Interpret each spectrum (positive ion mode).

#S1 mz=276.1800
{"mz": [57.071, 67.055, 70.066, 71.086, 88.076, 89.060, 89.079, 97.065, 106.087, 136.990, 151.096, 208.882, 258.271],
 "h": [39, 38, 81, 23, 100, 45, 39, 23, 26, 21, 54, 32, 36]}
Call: The ion is C13H26NO5+. A better scan would help confirm this. (p = 0.91). Retention time: 5.2 min.
Peak formulas, by exact mass: 57.071 = C4H9+; 67.055 = C5H7+; 70.066 = C4H8N+; 71.086 = C5H11+; 88.076 = C4H10NO+ (C9H16O4 lost); 89.060 = C4H9O2+ (C9H17NO3 lost); 97.065 = C6H9O+ (C7H17NO4 lost); 106.087 = C4H12NO2+ (C9H14O3 lost); 151.096 = C6H15O4+ (C7H11NO lost)

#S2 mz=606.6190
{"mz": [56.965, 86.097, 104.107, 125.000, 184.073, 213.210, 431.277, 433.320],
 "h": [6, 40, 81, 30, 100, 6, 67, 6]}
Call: Fragments with one fitting formula: 104.107 C5H14NO+, 86.097 C5H12N+. Commonly read as 104.107 (choline), though other structures fit. Retention time: 5.2 min.

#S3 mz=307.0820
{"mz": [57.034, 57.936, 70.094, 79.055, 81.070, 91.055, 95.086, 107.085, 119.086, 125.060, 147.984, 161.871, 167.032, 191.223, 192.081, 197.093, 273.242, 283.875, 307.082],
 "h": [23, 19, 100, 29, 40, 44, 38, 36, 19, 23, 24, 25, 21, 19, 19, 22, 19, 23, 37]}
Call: Tentative composition C16H11N4O3+. This spectrum alone may not be enough to confirm it. Retention time: 5.2 min.

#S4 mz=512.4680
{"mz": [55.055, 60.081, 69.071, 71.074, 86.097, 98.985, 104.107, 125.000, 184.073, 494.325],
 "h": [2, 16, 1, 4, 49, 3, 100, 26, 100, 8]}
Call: Fragments with one fitting formula: 104.107 C5H14NO+, 86.097 C5H12N+, 60.081 C3H10N+. Commonly read as 104.107 (choline), though other structures fit. Retention time: 5.3 min.

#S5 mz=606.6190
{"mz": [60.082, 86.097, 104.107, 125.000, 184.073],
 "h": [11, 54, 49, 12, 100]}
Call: Fragments with one fitting formula: 104.107 C5H14NO+, 86.097 C5H12N+, 60.082 C3H10N+. Commonly read as 104.107 (choline), though other structures fit. Retention time: 5.2 min.

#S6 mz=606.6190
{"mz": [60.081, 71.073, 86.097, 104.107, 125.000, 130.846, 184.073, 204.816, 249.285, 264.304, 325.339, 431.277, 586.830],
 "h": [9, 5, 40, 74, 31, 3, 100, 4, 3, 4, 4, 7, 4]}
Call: Fragments with one fitting formula: 104.107 C5H14NO+, 86.097 C5H12N+, 60.081 C3H10N+. Commonly read as 104.107 (choline), though other structures fit. Retention time: 5.2 min.

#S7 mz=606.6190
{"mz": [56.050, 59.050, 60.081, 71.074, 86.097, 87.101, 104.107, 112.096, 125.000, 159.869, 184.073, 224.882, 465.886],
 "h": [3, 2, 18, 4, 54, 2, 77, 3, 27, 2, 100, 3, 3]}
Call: Fragments with one fitting formula: 104.107 C5H14NO+, 86.097 C5H12N+, 60.081 C3H10N+. Commonly read as 104.107 (choline), though other structures fit. Retention time: 5.3 min.

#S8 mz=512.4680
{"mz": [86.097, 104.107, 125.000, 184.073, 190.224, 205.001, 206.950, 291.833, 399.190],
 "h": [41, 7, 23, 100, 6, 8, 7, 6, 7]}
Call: Fragments with one fitting formula: 104.107 C5H14NO+, 86.097 C5H12N+. Retention time: 5.1 min.

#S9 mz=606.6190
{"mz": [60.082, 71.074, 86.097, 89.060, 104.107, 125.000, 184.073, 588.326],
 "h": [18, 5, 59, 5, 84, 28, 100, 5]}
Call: Fragments with one fitting formula: 104.107 C5H14NO+, 89.060 C4H9O2+, 86.097 C5H12N+, 60.082 C3H10N+. Commonly read as 104.107 (choline), though other structures fit. Retention time: 5.3 min.

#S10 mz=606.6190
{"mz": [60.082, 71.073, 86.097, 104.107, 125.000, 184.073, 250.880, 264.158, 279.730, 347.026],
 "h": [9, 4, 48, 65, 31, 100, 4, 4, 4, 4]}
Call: Fragments with one fitting formula: 104.107 C5H14NO+, 86.097 C5H12N+, 60.082 C3H10N+. Commonly read as 104.107 (choline), though other structures fit. Retention time: 5.3 min.

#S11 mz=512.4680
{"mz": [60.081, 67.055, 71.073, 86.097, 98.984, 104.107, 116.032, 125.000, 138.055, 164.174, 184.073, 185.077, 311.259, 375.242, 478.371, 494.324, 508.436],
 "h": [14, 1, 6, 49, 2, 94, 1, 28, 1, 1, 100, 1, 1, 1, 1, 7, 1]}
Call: Fragments with one fitting formula: 104.107 C5H14NO+, 86.097 C5H12N+, 60.081 C3H10N+. Commonly read as 104.107 (choline), though other structures fit. Retention time: 5.2 min.

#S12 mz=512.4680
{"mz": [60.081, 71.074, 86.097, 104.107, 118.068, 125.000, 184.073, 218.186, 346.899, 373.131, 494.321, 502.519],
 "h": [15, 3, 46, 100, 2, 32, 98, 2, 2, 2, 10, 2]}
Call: Fragments with one fitting formula: 104.107 C5H14NO+, 86.097 C5H12N+, 60.081 C3H10N+. Commonly read as 104.107 (choline), though other structures fit. Retention time: 5.3 min.

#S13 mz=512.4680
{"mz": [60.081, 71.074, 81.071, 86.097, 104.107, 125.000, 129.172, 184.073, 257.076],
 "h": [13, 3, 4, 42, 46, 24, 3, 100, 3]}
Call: Fragments with one fitting formula: 104.107 C5H14NO+, 86.097 C5H12N+, 60.081 C3H10N+. Commonly read as 104.107 (choline), though other structures fit. Retention time: 5.2 min.

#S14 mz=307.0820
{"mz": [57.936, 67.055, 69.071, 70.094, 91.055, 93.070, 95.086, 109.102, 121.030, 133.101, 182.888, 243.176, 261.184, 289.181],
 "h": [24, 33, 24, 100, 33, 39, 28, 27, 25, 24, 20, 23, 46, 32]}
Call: Fragments with one fitting formula: 109.102 C8H13+, 95.086 C7H11+, 93.070 C7H9+, 91.055 C7H7+, 69.071 C5H9+, 67.055 C5H7+. Commonly read as 91.055 (benzyl or tropylium), though other structures fit. Retention time: 5.3 min.

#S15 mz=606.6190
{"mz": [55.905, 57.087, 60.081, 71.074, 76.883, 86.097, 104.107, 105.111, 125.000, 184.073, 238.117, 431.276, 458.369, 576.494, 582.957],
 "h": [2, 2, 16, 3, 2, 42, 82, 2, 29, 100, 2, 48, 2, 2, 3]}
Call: Fragments with one fitting formula: 104.107 C5H14NO+, 86.097 C5H12N+, 60.081 C3H10N+. Commonly read as 104.107 (choline), though other structures fit. Retention time: 5.1 min.

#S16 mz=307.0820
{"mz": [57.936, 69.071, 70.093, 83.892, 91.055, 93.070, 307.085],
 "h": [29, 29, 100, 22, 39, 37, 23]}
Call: Fragments with one fitting formula: 93.070 C7H9+, 91.055 C7H7+, 69.071 C5H9+. Commonly read as 91.055 (benzyl or tropylium), though other structures fit. Retention time: 5.2 min.

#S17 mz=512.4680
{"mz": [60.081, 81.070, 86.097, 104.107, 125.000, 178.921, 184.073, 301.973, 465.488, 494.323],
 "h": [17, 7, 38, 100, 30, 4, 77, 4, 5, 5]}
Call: Fragments with one fitting formula: 104.107 C5H14NO+, 86.097 C5H12N+, 81.070 C6H9+, 60.081 C3H10N+. Commonly read as 104.107 (choline), though other structures fit. Retention time: 5.3 min.

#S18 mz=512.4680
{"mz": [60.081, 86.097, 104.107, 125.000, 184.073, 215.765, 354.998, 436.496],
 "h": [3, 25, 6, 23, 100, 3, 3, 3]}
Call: Fragments with one fitting formula: 104.107 C5H14NO+, 86.097 C5H12N+. Retention time: 5.2 min.

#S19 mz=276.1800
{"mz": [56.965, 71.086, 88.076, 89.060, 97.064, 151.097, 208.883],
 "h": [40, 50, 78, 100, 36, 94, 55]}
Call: Tentative composition C13H26NO5+. A better scan would help confirm this. (p = 0.83). Retention time: 5.3 min.
Peak formulas, by exact mass: 71.086 = C5H11+; 89.060 = C4H9O2+ (C9H17NO3 lost); 97.064 = C6H9O+ (C7H17NO4 lost); 151.097 = C6H15O4+ (C7H11NO lost)

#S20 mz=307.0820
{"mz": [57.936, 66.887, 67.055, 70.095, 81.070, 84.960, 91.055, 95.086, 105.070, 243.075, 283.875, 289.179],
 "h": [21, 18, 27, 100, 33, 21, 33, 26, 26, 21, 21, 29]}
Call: Tentative composition C16H11N4O3+. This spectrum alone may not be enough to confirm it. Retention time: 5.2 min.

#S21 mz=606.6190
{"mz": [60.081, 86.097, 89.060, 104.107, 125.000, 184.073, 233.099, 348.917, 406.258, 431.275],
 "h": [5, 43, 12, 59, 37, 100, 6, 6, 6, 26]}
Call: Fragments with one fitting formula: 104.107 C5H14NO+, 89.060 C4H9O2+, 86.097 C5H12N+, 60.081 C3H10N+. Commonly read as 104.107 (choline), though other structures fit. Retention time: 5.2 min.

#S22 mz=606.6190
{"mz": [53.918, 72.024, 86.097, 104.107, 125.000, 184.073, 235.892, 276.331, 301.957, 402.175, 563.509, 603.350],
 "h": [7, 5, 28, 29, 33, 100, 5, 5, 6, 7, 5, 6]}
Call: Fragments with one fitting formula: 104.107 C5H14NO+, 86.097 C5H12N+. Commonly read as 104.107 (choline), though other structures fit. Retention time: 5.3 min.

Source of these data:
Instrument: Q Exactive
Preparation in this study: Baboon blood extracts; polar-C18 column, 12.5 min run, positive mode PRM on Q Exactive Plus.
Run type: pooled QC
Method: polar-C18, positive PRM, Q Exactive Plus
Dataset: Massive UTEP BB Pos PRM 04192019
Accession: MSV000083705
